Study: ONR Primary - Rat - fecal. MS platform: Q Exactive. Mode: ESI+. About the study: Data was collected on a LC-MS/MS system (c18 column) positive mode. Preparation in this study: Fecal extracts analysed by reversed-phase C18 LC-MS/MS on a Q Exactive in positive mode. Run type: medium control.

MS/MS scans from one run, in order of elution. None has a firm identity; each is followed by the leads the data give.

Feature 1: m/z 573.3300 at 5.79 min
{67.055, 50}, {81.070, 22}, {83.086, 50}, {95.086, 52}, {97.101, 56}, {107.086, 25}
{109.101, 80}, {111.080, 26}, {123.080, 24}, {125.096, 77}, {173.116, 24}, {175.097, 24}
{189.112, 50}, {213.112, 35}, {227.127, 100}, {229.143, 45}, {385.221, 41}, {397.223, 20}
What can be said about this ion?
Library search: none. Ranked ion formulas (unconfirmed): C27H49N4O7S+ 0.24. By mass alone: 125.096 C8H13O+, 123.080 C8H11O+, 111.080 C7H11O+, 109.101 C8H13+, 107.086 C8H11+, 97.101 C7H13+, 95.086 C7H11+, 83.086 C6H11+, 81.070 C6H9+, 67.055 C5H7+.

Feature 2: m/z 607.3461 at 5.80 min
{67.055, 58} C5H7+, {81.070, 43} C6H9+, {95.086, 31} C7H11+, {97.101, 60} C7H13+, {107.049, 45} C7H7O+, {107.086, 38} C8H11+
{109.101, 66} C8H13+, {121.101, 39} C9H13+, {125.096, 100} C8H13O+, {135.117, 44} C10H15+, {145.101, 57} C11H13+, {154.086, 82}
{163.112, 77} C11H15O+, {173.095, 43} C12H13O+, {189.113, 36} C9H17O4+, {209.078, 49}, {227.128, 98} C12H19O4+, {249.111, 49}
What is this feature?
Best ion formula, uncertain: C33H51O10+.

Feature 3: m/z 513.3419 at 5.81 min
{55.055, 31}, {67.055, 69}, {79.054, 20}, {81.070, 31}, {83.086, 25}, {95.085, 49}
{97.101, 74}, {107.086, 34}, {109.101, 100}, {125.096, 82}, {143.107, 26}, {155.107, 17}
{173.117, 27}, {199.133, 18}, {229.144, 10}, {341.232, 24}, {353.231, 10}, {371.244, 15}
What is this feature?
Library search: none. Ranked ion formulas (unconfirmed): C28H49O8+ 0.86. If right, neutral C28H48O8, [M+H]+. If C28H49O8+: fragment formulas: 353.231 C20H33O5+, 341.232 C19H33O5+, 229.144 C12H21O4+, 199.133 C11H19O3+, 173.117 C9H17O3+, 155.107 C9H15O2+, 143.107 C8H15O2+, 125.096 C8H13O+, 109.101 C8H13+, 107.086 C8H11+, 97.101 C7H13+, 95.085 C7H11+, 83.086 C6H11+, 81.070 C6H9+, 79.054 C6H7+, 67.055 C5H7+, 55.055 C4H7+.

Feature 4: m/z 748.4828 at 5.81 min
{67.055, 24} C5H7+, {81.070, 18} C6H9+, {83.086, 57} C6H11+, {93.070, 16} C7H9+, {95.086, 18} C7H11+, {97.101, 41} C7H13+
{107.085, 25} C8H11+, {109.101, 17} C8H13+, {111.080, 35} C7H11O+, {125.096, 61} C8H13O+, {175.097, 41} C8H15O4+, {189.112, 50} C9H17O4+
{213.112, 81} C11H17O4+, {227.128, 100} C12H19O4+, {277.216, 31} C18H29O2+, {383.206, 42} C20H31O7+, {385.222, 16} C20H33O7+, {401.218, 42} C23H31NO5+•
Which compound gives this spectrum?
Best ion formula, uncertain: C38H70NO13+.

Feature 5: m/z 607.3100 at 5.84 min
{67.055, 70} C5H7+, {79.055, 29} C6H7+, {81.070, 45} C6H9+, {83.086, 26} C6H11+, {95.086, 29} C7H11+, {97.101, 69} C7H13+
{107.049, 33} C7H7O+, {107.086, 28} C8H11+, {109.101, 77} C8H13+, {125.096, 90} C8H13O+, {135.117, 29} C10H15+, {145.102, 27} C11H13+
{163.112, 45} C11H15O+, {189.112, 56} C9H17O4+, {195.100, 27} C9H16NaO3+, {209.078, 100} C9H14NaO4+, {227.128, 87} C12H19O4+, {419.204, 26} C21H32NaO7+
Annotation?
Best ion formula, uncertain: C30H48NaO11+. This ion alone may not settle the call.

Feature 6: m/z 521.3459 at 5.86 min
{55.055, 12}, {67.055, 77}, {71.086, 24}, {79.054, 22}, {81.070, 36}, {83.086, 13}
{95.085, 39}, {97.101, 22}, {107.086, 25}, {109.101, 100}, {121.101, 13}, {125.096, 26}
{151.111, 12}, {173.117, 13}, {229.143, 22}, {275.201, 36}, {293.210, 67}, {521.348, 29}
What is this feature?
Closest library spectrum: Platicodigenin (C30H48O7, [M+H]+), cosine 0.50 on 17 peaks; too weak to name it. Ranked ion formulas (unconfirmed): C30H49O7+ 0.89. If right, neutral C30H48O7, [M+H]+. If C30H49O7+: main product ions: 293.210 C18H29O3+, 275.201 C18H27O2+, 229.143 C12H21O4+, 173.117 C9H17O3+, 151.111 C10H15O+, 125.096 C8H13O+, 121.101 C9H13+, 109.101 C8H13+, 107.086 C8H11+, 97.101 C7H13+, 95.085 C7H11+, 83.086 C6H11+, 81.070 C6H9+, 79.054 C6H7+, 71.086 C5H11+, 67.055 C5H7+, 55.055 C4H7+.

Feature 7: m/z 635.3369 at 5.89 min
{67.055, 20} C5H7+, {79.054, 8} C6H7+, {81.070, 8} C6H9+, {83.086, 16} C6H11+, {93.070, 7} C7H9+, {95.086, 9} C7H11+
{97.101, 29} C7H13+, {107.085, 22} C8H11+, {109.101, 17} C8H13+, {125.096, 31} C8H13O+, {163.112, 19} C11H15O+, {189.113, 14} C9H17O4+
{211.094, 6} C9H16NaO4+, {227.127, 32} C12H19O4+, {249.109, 100} C12H18NaO4+, {409.219, 7} C20H34NaO7+, {447.235, 28} C23H36NaO7+, {635.340, 69} C32H52NaO11+ precursor
Best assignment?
Best ion formula, uncertain: C32H52NaO11+. This ion alone may not settle the call.

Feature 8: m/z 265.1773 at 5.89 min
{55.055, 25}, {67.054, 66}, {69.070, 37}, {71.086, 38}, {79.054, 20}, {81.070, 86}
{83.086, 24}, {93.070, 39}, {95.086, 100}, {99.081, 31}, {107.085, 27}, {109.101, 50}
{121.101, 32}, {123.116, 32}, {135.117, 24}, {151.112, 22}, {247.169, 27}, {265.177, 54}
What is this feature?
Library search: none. No formula scored well. By mass alone: 123.116 C9H15+, 109.101 C8H13+, 99.081 C6H11O+, 95.086 C7H11+, 83.086 C6H11+, 81.070 C6H9+, 71.086 C5H11+, 69.070 C5H9+, 67.054 C5H7+, 55.055 C4H7+.

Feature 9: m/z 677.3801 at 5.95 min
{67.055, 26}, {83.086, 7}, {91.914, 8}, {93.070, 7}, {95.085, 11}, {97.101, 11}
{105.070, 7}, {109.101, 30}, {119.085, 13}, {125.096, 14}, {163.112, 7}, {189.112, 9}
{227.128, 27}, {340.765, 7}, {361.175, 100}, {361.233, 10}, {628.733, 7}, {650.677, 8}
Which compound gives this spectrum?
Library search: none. No formula scored well. By mass alone: 163.112 C11H15O+, 125.096 C8H13O+, 119.085 C9H11+, 109.101 C8H13+, 97.101 C7H13+, 95.085 C7H11+, 93.070 C7H9+, 83.086 C6H11+, 67.055 C5H7+.

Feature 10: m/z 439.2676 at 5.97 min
{55.055, 32} C4H7+, {67.054, 68} C5H7+, {79.054, 24} C6H7+, {81.070, 72} C6H9+, {83.086, 49} C6H11+, {93.070, 54} C7H9+
{95.085, 34} C7H11+, {97.101, 89} C7H13+, {107.085, 56} C8H11+, {109.101, 37} C8H13+, {121.101, 24} C9H13+, {125.096, 100} C8H13O+
{133.101, 25} C10H13+, {135.117, 21} C10H15+, {149.132, 29} C11H17+, {189.112, 79} C9H17O4+, {227.128, 36} C12H19O4+, {439.269, 68} C24H39O7+ precursor
Annotation?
Best ion formula, uncertain: C24H39O7+.

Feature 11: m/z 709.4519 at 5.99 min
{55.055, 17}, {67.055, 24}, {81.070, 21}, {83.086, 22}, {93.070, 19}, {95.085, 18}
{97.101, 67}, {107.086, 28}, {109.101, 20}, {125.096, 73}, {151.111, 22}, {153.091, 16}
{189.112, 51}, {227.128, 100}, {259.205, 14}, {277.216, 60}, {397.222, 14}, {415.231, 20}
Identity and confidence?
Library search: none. Ranked ion formulas (unconfirmed): C39H65O11+ 0.41. By mass alone: 125.096 C8H13O+, 109.101 C8H13+, 107.086 C8H11+, 97.101 C7H13+, 95.085 C7H11+, 93.070 C7H9+, 83.086 C6H11+, 81.070 C6H9+, 67.055 C5H7+, 55.055 C4H7+.

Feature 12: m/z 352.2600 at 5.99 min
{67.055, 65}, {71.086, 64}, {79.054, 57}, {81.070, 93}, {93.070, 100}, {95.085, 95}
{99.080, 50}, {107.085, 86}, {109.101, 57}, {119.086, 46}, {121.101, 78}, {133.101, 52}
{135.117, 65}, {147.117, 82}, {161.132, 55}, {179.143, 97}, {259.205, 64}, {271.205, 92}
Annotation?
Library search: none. Ranked ion formulas (unconfirmed): C19H34N3O3+ 0.09. By mass alone: 161.132 C12H17+, 147.117 C11H15+, 135.117 C10H15+, 133.101 C10H13+, 121.101 C9H13+, 119.086 C9H11+, 109.101 C8H13+, 107.085 C8H11+, 99.080 C6H11O+, 95.085 C7H11+, 93.070 C7H9+, 81.070 C6H9+, 79.054 C6H7+, 71.086 C5H11+, 67.055 C5H7+.

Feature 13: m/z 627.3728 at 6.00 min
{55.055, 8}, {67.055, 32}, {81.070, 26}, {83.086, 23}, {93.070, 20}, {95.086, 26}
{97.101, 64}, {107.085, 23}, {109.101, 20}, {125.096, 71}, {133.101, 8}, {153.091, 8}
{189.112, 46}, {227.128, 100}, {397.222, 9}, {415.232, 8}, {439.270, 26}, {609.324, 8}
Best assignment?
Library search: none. Ranked ion formulas (unconfirmed): C33H55O11+ 0.80. If right, neutral C33H54O11, [M+H]+. If C33H55O11+: assigned ions: 439.270 C24H39O7+, 415.232 C21H35O8+, 397.222 C21H33O7+, 227.128 C12H19O4+, 189.112 C9H17O4+, 153.091 C9H13O2+, 133.101 C10H13+, 125.096 C8H13O+, 109.101 C8H13+, 107.085 C8H11+, 97.101 C7H13+, 95.086 C7H11+, 93.070 C7H9+, 83.086 C6H11+, 81.070 C6H9+, 67.055 C5H7+, 55.055 C4H7+.

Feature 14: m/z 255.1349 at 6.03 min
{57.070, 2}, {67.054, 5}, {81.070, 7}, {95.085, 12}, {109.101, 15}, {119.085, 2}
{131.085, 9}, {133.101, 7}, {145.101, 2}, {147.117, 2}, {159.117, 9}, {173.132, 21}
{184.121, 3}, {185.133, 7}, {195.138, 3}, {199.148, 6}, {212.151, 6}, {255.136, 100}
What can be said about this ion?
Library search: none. Ranked ion formulas (unconfirmed): C15H20NaO2+ 0.09. By mass alone: 173.132 C13H17+, 159.117 C12H15+, 147.117 C11H15+, 145.101 C11H13+, 133.101 C10H13+, 131.085 C10H11+, 119.085 C9H11+, 109.101 C8H13+, 95.085 C7H11+, 81.070 C6H9+, 67.054 C5H7+, 57.070 C4H9+.

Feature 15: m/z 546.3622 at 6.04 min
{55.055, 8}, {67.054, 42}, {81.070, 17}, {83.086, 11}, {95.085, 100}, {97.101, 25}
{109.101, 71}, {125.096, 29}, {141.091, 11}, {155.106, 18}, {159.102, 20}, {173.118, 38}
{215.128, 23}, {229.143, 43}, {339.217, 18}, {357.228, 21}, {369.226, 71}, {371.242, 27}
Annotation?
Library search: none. Ranked ion formulas (unconfirmed): C28H52NO9+ 0.80. If C28H52NO9+: fragments: 371.242 C20H35O6+, 369.226 C20H33O6+, 339.217 C19H31O5+, 229.143 C12H21O4+, 215.128 C11H19O4+, 173.118 C9H17O3+, 159.102 C8H15O3+, 155.106 C9H15O2+, 141.091 C8H13O2+, 125.096 C8H13O+, 109.101 C8H13+, 97.101 C7H13+, 95.085 C7H11+, 83.086 C6H11+, 81.070 C6H9+, 67.054 C5H7+, 55.055 C4H7+.

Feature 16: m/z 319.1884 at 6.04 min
{71.086, 17} C5H11+, {81.070, 39} C6H9+, {93.070, 39} C7H9+, {95.086, 34} C7H11+, {107.086, 39} C8H11+, {109.101, 18} C8H13+
{121.101, 18} C9H13+, {123.117, 19} C9H15+, {131.086, 16} C10H11+, {135.117, 21} C10H15+, {149.097, 15} C10H13O+, {173.133, 17} C13H17+
{187.112, 15}, {188.116, 19}, {272.208, 19}, {273.220, 22}, {301.216, 55}, {319.189, 100} C17H28NaO4+ precursor
Best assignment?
Best ion formula, uncertain: C17H28NaO4+. This ion alone may not settle the call.

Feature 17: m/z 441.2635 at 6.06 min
{67.055, 11} C5H7+, {69.070, 11} C5H9+, {81.070, 29} C6H9+, {83.086, 12} C6H11+, {95.085, 19} C7H11+, {97.101, 9} C7H13+
{109.101, 38} C8H13+, {111.044, 10} C6H7O2+, {121.101, 20} C9H13+, {123.117, 58} C9H15+, {133.101, 33} C10H13+, {135.117, 25} C10H15+
{139.039, 100} C7H7O3+, {149.133, 11} C11H17+, {173.132, 31} C13H17+, {303.231, 54} C20H31O2+, {390.168, 20}, {441.261, 10} C27H37O5+ precursor
Identity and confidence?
Ion C27H37O5+, likely [M+H]+ of C27H36O5; structure open.

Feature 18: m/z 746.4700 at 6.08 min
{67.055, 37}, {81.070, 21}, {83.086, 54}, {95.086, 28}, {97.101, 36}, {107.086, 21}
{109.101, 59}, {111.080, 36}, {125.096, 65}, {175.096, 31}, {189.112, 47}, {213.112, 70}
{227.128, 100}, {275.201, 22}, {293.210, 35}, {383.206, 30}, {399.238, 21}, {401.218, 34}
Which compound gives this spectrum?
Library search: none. No formula scored well. By mass alone: 125.096 C8H13O+, 111.080 C7H11O+, 109.101 C8H13+, 107.086 C8H11+, 97.101 C7H13+, 95.086 C7H11+, 83.086 C6H11+, 81.070 C6H9+, 67.055 C5H7+.

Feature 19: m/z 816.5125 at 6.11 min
{67.055, 19} C5H7+, {81.070, 17} C6H9+, {83.085, 12} C6H11+, {93.070, 18} C7H9+, {97.101, 32} C7H13+, {107.085, 15} C8H11+
{109.101, 17} C8H13+, {125.096, 44} C8H13O+, {133.101, 17} C10H13+, {135.117, 12} C10H15+, {151.111, 12} C10H15O+, {163.111, 24} C11H15O+
{189.112, 30} C9H17O4+, {227.128, 100} C12H19O4+, {265.143, 16} C15H21O4+, {293.210, 13} C18H29O3+, {399.238, 12} C21H35O7+, {469.242, 13} C24H37O9+
Which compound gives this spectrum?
Best ion formula, uncertain: C42H74NO14+.

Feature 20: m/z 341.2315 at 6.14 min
{57.070, 44} C4H9+, {67.055, 24} C5H7+, {81.070, 5} C6H9+, {85.101, 16} C6H13+, {95.086, 100} C7H11+, {109.101, 35} C8H13+
{113.096, 14} C7H13O+, {127.111, 29} C8H15O+, {159.101, 16} C8H15O3+, {173.117, 4} C9H17O3+
What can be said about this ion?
Best ion formula, uncertain: C19H33O5+.

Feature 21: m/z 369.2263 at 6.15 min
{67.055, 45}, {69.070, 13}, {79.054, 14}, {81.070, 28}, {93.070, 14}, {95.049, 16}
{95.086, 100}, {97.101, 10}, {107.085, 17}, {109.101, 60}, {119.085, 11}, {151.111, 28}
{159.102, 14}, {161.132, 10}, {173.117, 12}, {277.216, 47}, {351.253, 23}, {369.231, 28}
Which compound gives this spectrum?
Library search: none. Ranked ion formulas (unconfirmed): C20H33O6+ 0.85. If C20H33O6+: peaks explained: 277.216 C18H29O2+, 173.117 C9H17O3+, 161.132 C12H17+, 159.102 C8H15O3+, 151.111 C10H15O+, 119.085 C9H11+, 109.101 C8H13+, 107.085 C8H11+, 97.101 C7H13+, 95.086 C7H11+, 95.049 C6H7O+, 93.070 C7H9+, 81.070 C6H9+, 79.054 C6H7+, 69.070 C5H9+, 67.055 C5H7+.

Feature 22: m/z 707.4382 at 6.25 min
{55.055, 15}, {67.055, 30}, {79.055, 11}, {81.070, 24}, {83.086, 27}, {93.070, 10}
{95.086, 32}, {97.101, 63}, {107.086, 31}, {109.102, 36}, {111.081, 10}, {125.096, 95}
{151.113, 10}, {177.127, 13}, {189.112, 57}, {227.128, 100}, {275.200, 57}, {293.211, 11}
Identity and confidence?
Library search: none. Ranked ion formulas (unconfirmed): C38H64N2O8P+ 0.12. By mass alone: 125.096 C8H13O+, 111.081 C7H11O+, 109.102 C8H13+, 107.086 C8H11+, 97.101 C7H13+, 95.086 C7H11+, 93.070 C7H9+, 83.086 C6H11+, 81.070 C6H9+, 79.055 C6H7+, 67.055 C5H7+, 55.055 C4H7+.

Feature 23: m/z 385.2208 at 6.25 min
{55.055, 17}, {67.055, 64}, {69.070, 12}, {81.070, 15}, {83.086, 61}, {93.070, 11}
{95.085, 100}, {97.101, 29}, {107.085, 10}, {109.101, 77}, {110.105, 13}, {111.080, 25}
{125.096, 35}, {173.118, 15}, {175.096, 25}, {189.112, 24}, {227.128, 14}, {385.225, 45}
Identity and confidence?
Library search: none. Ranked ion formulas (unconfirmed): C20H33O7+ 0.79. If C20H33O7+: peaks explained: 227.128 C12H19O4+, 189.112 C9H17O4+, 175.096 C8H15O4+, 173.118 C9H17O3+, 125.096 C8H13O+, 111.080 C7H11O+, 109.101 C8H13+, 107.085 C8H11+, 97.101 C7H13+, 95.085 C7H11+, 93.070 C7H9+, 83.086 C6H11+, 81.070 C6H9+, 69.070 C5H9+, 67.055 C5H7+, 55.055 C4H7+.

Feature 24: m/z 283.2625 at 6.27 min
{55.055, 25} C4H7+, {67.055, 38} C5H7+, {69.070, 91} C5H9+, {81.070, 76} C6H9+, {83.086, 32} C6H11+, {93.070, 48} C7H9+
{95.085, 100} C7H11+, {107.085, 41} C8H11+, {109.101, 44} C8H13+, {113.096, 36} C7H13O+, {121.101, 29} C9H13+, {135.117, 52} C10H15+
{199.148, 32}, {209.132, 91}, {223.148, 49}, {225.164, 30}, {265.195, 64}, {283.260, 28} C18H35O2+ precursor
What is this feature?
Ion C18H35O2+, likely [M+H]+ of C18H34O2; structure open.

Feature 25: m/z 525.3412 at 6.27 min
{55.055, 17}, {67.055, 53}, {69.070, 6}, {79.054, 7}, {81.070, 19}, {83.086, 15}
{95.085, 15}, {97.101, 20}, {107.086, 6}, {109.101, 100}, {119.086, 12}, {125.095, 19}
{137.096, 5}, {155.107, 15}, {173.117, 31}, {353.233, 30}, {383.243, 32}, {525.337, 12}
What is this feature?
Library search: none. Ranked ion formulas (unconfirmed): C29H49O8+ 0.85. If C29H49O8+: peaks explained: 383.243 C21H35O6+, 353.233 C20H33O5+, 173.117 C9H17O3+, 155.107 C9H15O2+, 137.096 C9H13O+, 125.095 C8H13O+, 119.086 C9H11+, 109.101 C8H13+, 107.086 C8H11+, 97.101 C7H13+, 95.085 C7H11+, 83.086 C6H11+, 81.070 C6H9+, 79.054 C6H7+, 69.070 C5H9+, 67.055 C5H7+, 55.055 C4H7+.
